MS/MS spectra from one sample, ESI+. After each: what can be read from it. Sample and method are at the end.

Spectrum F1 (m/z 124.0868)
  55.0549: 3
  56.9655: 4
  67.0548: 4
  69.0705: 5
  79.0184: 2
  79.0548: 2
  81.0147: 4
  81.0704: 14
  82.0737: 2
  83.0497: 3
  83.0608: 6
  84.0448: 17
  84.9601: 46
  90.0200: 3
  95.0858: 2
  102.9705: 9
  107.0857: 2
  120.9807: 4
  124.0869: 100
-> Best ion formula, uncertain: C6H10N3+. Eluted at 3.8 min.

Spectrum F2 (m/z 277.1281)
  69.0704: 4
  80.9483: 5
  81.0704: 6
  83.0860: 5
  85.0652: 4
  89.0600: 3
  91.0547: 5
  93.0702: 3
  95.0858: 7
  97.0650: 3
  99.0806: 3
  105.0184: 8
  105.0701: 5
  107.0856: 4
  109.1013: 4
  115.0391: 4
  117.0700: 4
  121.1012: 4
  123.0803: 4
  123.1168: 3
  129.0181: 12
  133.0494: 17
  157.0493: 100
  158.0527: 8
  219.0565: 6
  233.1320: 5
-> Likely Triethyl citrate, CCOC(=O)CC(O)(CC(=O)OCC)C(=O)OCC (C12H20O7, [M+H]+). Confidence 0.88. Eluted at 3.5 min.
Peak assignments: 157.0493 C7H9O4+; 133.0494 C5H9O4+; 129.0181 C5H5O4+; 123.0803 C8H11O+; 109.1013 C8H13+; 105.0701 C8H9+; 105.0184 C3H5O4+; 95.0858 C7H11+; 91.0547 C7H7+; 83.0860 C6H11+; 81.0704 C6H9+
Chance of each structure for C12H20O7 [M+H]+: Triethyl citrate, CCOC(=O)CC(O)(CC(=O)OCC)C(=O)OCC (0.88); other (0.12)

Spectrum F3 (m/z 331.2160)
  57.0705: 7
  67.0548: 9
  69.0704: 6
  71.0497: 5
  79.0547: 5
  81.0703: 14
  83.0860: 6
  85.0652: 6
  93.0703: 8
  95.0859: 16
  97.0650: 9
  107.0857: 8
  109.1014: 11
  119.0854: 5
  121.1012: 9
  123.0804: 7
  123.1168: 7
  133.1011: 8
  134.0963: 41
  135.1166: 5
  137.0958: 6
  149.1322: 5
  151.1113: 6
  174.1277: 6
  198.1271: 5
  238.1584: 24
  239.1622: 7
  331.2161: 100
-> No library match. No confident formula. Low-mass fragments fit 174.1277 C12H16N+, 149.1322 C11H17+, 137.0958 C9H13O+, 134.0963 C9H12N+, 133.1011 C10H13+, 123.0804 C8H11O+, 119.0854 C9H11+, 109.1014 C8H13+, 107.0857 C8H11+, 97.0650 C6H9O+, 95.0859 C7H11+, 93.0703 C7H9+, 85.0652 C5H9O+, 83.0860 C6H11+, 81.0703 C6H9+, 79.0547 C6H7+, 69.0704 C5H9+. Eluted at 3.9 min.

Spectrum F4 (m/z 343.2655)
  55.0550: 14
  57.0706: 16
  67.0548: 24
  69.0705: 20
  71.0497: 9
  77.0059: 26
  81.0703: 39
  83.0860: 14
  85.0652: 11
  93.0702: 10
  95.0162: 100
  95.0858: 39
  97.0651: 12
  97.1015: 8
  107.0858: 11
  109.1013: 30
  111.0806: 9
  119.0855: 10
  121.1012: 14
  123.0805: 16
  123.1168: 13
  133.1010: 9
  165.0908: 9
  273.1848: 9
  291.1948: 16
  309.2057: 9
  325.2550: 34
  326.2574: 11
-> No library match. Formula candidates: C20H39O2S+ (score 0.61, explains 67%). Under C20H39O2S+: peaks explained: 133.1010 C10H13+, 123.0805 C8H11O+, 119.0855 C9H11+, 111.0806 C7H11O+, 109.1013 C8H13+, 107.0858 C8H11+, 97.1015 C7H13+, 97.0651 C6H9O+, 95.0858 C7H11+, 95.0162 C2H7O2S+, 93.0702 C7H9+, 85.0652 C5H9O+, 83.0860 C6H11+, 81.0703 C6H9+, 77.0059 C2H5OS+, 71.0497 C4H7O+, 69.0705 C5H9+, 67.0548 C5H7+, 57.0706 C4H9+, 55.0550 C4H7+. Losses from the precursor: H2O to 325.2550. Eluted at 3.8 min.

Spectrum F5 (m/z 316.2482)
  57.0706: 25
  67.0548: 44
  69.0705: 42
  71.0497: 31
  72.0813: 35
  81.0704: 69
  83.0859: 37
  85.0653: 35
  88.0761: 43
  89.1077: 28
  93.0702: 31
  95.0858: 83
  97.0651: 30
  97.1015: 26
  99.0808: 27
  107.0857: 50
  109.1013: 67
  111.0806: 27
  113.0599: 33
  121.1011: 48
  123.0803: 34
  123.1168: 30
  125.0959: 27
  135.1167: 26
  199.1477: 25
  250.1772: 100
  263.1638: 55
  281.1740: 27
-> Best ion formula, uncertain: C17H34NO4+. Confidence 0.89. Eluted at 3.9 min.
Peak assignments: 199.1477 C15H19+; 125.0959 C8H13O+; 123.0803 C8H11O+; 113.0599 C6H9O2+; 111.0806 C7H11O+; 109.1013 C8H13+; 107.0857 C8H11+; 99.0808 C6H11O+; 97.1015 C7H13+; 97.0651 C6H9O+; 95.0858 C7H11+; 93.0702 C7H9+; 85.0653 C5H9O+; 83.0859 C6H11+; 81.0704 C6H9+; 71.0497 C4H7O+; 69.0705 C5H9+; 67.0548 C5H7+; 57.0706 C4H9+

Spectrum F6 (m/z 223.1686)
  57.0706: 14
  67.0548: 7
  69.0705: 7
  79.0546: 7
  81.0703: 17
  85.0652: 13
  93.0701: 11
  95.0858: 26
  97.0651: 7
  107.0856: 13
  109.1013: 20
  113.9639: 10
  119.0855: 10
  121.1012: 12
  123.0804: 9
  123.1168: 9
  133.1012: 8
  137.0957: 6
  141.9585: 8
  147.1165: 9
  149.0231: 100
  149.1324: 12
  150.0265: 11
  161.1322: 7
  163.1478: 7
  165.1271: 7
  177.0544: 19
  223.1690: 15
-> Composition C14H23O2+; not identified further. Eluted at 3.5 min.

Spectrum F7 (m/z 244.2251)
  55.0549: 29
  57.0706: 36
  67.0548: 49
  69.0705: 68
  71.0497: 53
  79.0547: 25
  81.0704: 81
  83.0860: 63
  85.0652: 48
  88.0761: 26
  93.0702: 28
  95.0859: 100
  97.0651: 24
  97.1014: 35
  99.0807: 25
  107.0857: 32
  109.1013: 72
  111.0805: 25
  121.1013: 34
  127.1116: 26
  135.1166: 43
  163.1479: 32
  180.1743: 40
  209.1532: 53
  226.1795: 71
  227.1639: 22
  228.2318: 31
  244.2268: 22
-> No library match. No confident formula. Low-mass fragments fit 127.1116 C8H15O+. Eluted at 3.9 min.

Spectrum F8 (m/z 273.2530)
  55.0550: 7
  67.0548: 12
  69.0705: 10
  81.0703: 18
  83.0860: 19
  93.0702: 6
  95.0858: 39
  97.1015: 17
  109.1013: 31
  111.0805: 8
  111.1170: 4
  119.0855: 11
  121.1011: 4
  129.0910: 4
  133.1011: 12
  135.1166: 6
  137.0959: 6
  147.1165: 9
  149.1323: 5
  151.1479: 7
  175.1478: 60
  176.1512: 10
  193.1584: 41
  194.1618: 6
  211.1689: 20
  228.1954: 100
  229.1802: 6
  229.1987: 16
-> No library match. Formula candidates: C15H33N2O2+ (score 0.28, explains 57%). Losses from the precursor: C2H7N to 228.1954. Low-mass fragments fit 97.1015 C7H13+, 83.0860 C6H11+. Eluted at 3.8 min.

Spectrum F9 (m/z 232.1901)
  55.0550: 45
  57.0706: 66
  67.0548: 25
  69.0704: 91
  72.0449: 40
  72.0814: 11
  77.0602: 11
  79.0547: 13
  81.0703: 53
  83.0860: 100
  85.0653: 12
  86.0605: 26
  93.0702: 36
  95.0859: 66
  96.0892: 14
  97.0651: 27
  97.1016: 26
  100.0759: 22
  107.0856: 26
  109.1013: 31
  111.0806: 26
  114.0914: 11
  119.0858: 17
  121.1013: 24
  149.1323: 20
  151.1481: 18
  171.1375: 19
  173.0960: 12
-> Ion C12H26NO3+, likely [M+H]+ of C12H25NO3; structure open. Confidence 0.79. Eluted at 3.7 min.
Peak assignments: 171.1375 C10H19O2+ (loss of C2H7NO); 151.1481 C11H19+ (loss of CH7NO3); 149.1323 C11H17+ (loss of CH9NO3); 119.0858 C9H11+; 114.0914 C6H12NO+; 111.0806 C7H11O+; 109.1013 C8H13+; 107.0856 C8H11+; 100.0759 C5H10NO+; 97.1016 C7H13+; 97.0651 C6H9O+; 95.0859 C7H11+; 93.0702 C7H9+; 86.0605 C4H8NO+; 85.0653 C5H9O+; 83.0860 C6H11+; 81.0703 C6H9+; 79.0547 C6H7+; 77.0602 C3H9O2+; 72.0814 C4H10N+; 72.0449 C3H6NO+; 69.0704 C5H9+; 67.0548 C5H7+; 57.0706 C4H9+; 55.0550 C4H7+

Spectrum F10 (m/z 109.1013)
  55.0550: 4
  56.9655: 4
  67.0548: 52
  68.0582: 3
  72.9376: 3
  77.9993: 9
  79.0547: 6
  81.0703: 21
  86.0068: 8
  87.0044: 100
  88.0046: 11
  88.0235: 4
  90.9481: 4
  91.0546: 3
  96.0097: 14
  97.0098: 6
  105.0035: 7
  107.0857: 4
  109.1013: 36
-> Composition C8H13+; not identified further. This scan alone may not settle the call. Eluted at 3.4 min.

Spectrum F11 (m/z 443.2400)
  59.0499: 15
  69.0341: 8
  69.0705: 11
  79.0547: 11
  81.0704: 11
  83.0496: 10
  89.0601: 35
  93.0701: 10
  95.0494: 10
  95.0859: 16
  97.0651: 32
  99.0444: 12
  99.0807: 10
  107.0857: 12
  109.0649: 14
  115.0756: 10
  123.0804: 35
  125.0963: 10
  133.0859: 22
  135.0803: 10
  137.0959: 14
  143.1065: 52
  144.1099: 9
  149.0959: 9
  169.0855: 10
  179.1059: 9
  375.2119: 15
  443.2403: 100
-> Best ion formula, uncertain: C21H40KO7+. This ion alone may not settle the call. Confidence 0.58. Eluted at 3.8 min.
Peak assignments: 443.2403 C21H40KO7+ precursor; 179.1059 C11H15O2+; 169.0855 C9H13O3+; 149.0959 C10H13O+; 143.1065 C8H15O2+; 137.0959 C9H13O+; 135.0803 C9H11O+; 133.0859 C6H13O3+; 125.0963 C8H13O+; 123.0804 C8H11O+; 115.0756 C6H11O2+; 109.0649 C7H9O+; 107.0857 C8H11+; 99.0807 C6H11O+; 99.0444 C5H7O2+; 97.0651 C6H9O+; 95.0859 C7H11+; 95.0494 C6H7O+; 93.0701 C7H9+; 89.0601 C4H9O2+; 83.0496 C5H7O+; 81.0704 C6H9+; 79.0547 C6H7+; 69.0705 C5H9+; 69.0341 C4H5O+; 59.0499 C3H7O+

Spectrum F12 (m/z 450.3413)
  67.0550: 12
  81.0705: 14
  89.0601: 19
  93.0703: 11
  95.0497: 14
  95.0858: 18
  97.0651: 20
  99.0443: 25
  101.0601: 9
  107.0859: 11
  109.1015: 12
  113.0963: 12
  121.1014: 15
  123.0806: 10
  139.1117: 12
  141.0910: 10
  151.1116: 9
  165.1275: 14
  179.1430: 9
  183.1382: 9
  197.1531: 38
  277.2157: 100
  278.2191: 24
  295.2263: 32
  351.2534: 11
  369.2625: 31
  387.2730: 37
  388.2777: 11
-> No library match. No confident formula. Low-mass fragments fit 165.1275 C11H17O+, 151.1116 C10H15O+, 141.0910 C8H13O2+, 139.1117 C9H15O+, 123.0806 C8H11O+, 113.0963 C7H13O+, 109.1015 C8H13+, 107.0859 C8H11+, 101.0601 C5H9O2+, 99.0443 C5H7O2+, 97.0651 C6H9O+, 95.0858 C7H11+, 95.0497 C6H7O+, 93.0703 C7H9+, 89.0601 C4H9O2+. Commonly read as 89.0601 (polyethylene glycol unit), though other structures fit. Eluted at 3.8 min.

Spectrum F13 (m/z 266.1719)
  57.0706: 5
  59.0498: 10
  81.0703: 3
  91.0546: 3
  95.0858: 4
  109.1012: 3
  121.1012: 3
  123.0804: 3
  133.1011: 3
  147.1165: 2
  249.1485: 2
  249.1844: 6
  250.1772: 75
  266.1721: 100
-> Best ion formula, uncertain: C13H25NNaO3+. This ion alone may not settle the call. Eluted at 3.8 min.

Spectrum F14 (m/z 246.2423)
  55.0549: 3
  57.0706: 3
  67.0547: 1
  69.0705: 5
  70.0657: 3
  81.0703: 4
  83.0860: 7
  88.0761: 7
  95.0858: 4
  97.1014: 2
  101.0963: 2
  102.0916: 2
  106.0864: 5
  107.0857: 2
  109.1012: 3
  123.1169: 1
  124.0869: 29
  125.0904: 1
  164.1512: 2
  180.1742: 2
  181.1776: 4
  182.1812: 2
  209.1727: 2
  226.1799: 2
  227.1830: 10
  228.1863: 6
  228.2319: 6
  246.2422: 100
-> Composition C14H32NO2+; not identified further. Eluted at 3.8 min.

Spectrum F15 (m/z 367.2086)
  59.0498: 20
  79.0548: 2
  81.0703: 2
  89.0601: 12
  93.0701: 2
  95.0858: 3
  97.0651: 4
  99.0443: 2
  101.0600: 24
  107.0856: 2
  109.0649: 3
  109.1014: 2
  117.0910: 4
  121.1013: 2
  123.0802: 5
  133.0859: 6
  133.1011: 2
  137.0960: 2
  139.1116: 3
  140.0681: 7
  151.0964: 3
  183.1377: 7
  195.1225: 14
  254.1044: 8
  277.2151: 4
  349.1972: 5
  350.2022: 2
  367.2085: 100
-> Ion C18H32NaO6+, likely [M+Na]+ of C18H32O6; structure open. Confidence 0.84. Eluted at 3.4 min.
Peak assignments: 367.2085 C18H32NaO6+ precursor; 195.1225 C8H19O5+; 183.1377 C11H19O2+; 151.0964 C6H15O4+; 139.1116 C9H15O+; 137.0960 C9H13O+; 133.1011 C10H13+; 133.0859 C6H13O3+; 123.0802 C8H11O+; 117.0910 C6H13O2+; 109.1014 C8H13+; 109.0649 C7H9O+; 107.0856 C8H11+; 101.0600 C5H9O2+; 99.0443 C5H7O2+; 97.0651 C6H9O+; 95.0858 C7H11+; 93.0701 C7H9+; 89.0601 C4H9O2+; 81.0703 C6H9+; 79.0548 C6H7+; 59.0498 C3H7O+

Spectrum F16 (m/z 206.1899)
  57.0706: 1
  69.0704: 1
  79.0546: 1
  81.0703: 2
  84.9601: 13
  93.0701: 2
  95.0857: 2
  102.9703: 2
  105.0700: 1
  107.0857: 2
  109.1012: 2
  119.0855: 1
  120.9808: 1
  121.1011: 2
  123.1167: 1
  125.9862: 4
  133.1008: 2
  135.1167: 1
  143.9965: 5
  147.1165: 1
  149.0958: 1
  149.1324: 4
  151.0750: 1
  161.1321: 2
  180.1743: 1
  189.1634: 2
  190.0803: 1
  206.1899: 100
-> Best ion formula, uncertain: C14H24N+. This ion alone may not settle the call. Confidence 0.87. Eluted at 3.7 min.
Peak assignments: 206.1899 C14H24N+ precursor; 189.1634 C14H21+ (loss of NH3); 180.1743 C12H22N+ (loss of C2H2); 161.1321 C12H17+ (loss of C2H7N); 149.1324 C11H17+ (loss of C3H7N); 147.1165 C11H15+ (loss of C3H9N); 133.1008 C10H13+ (loss of C4H11N); 119.0855 C9H11+ (loss of C5H13N); 109.1012 C8H13+ (loss of C6H11N); 107.0857 C8H11+ (loss of C6H13N); 105.0700 C8H9+; 95.0857 C7H11+; 93.0701 C7H9+; 81.0703 C6H9+; 79.0546 C6H7+; 69.0704 C5H9+; 57.0706 C4H9+

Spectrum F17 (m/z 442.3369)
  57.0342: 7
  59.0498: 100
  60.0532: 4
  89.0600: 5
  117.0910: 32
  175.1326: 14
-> Likely PPG (7), CC(O)COC(C)COC(C)COC(C)COC(C)COC(C)COC(C)CO (C21H44O8, [M+NH4]+). Likely class: Organooxygen compounds. Confidence 0.85. Eluted at 3.6 min.
Peak assignments: 175.1326 C9H19O3+; 117.0910 C6H13O2+; 89.0600 C4H9O2+ from *COC(C)CO; 59.0498 C3H7O+; 57.0342 C3H5O+
Chance of each structure for C21H44O8 [M+NH4]+: PPG (7), CC(O)COC(C)COC(C)COC(C)COC(C)COC(C)COC(C)CO (0.85); CC(O)COCC(C)OCC(C)OCC(C)OCC(C)OCC(C)OCC(C)O (0.03); other (0.12)

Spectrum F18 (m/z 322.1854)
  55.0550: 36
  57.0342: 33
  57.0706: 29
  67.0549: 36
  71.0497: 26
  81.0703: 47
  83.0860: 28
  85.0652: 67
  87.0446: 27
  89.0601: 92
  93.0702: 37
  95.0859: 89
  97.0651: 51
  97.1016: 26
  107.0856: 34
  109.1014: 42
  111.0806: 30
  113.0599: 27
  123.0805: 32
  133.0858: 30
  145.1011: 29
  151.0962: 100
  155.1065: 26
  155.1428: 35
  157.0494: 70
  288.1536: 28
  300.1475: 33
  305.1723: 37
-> Best ion formula, uncertain: C14H28NO7+. Confidence 0.59. Eluted at 3.5 min.
Peak assignments: 157.0494 C7H9O4+; 155.1428 C10H19O+; 155.1065 C9H15O2+; 151.0962 C6H15O4+; 145.1011 C11H13+; 133.0858 C6H13O3+; 123.0805 C8H11O+; 113.0599 C6H9O2+; 111.0806 C7H11O+; 109.1014 C8H13+; 107.0856 C8H11+; 97.1016 C7H13+; 97.0651 C6H9O+; 95.0859 C7H11+; 93.0702 C7H9+; 89.0601 C4H9O2+; 87.0446 C4H7O2+; 85.0652 C5H9O+; 83.0860 C6H11+; 81.0703 C6H9+; 71.0497 C4H7O+; 67.0549 C5H7+; 57.0706 C4H9+; 57.0342 C3H5O+; 55.0550 C4H7+

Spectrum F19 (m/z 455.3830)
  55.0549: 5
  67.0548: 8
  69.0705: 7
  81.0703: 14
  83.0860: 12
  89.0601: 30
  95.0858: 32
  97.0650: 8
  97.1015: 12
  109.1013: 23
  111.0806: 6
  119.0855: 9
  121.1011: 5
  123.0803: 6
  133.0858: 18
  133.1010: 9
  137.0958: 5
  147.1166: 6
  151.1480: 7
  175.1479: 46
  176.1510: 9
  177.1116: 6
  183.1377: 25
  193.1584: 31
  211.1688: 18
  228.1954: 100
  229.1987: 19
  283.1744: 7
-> Best ion formula, uncertain: C26H51N2O4+. Confidence 0.61. Eluted at 3.8 min.
Peak assignments: 228.1954 C13H26NO2+; 211.1688 C13H23O2+; 193.1584 C13H21O+; 183.1377 C11H19O2+; 175.1479 C13H19+; 151.1480 C11H19+; 147.1166 C11H15+; 137.0958 C9H13O+; 133.1010 C10H13+; 123.0803 C8H11O+; 119.0855 C9H11+; 111.0806 C7H11O+; 109.1013 C8H13+; 97.1015 C7H13+; 97.0650 C6H9O+; 95.0858 C7H11+; 83.0860 C6H11+; 81.0703 C6H9+; 69.0705 C5H9+; 67.0548 C5H7+; 55.0549 C4H7+

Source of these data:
Mass spectrometer: Q Exactive
Study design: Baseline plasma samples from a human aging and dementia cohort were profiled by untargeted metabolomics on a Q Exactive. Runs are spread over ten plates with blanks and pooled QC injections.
Run type: blank
Dataset: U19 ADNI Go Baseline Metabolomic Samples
Keywords: plasma
Accession: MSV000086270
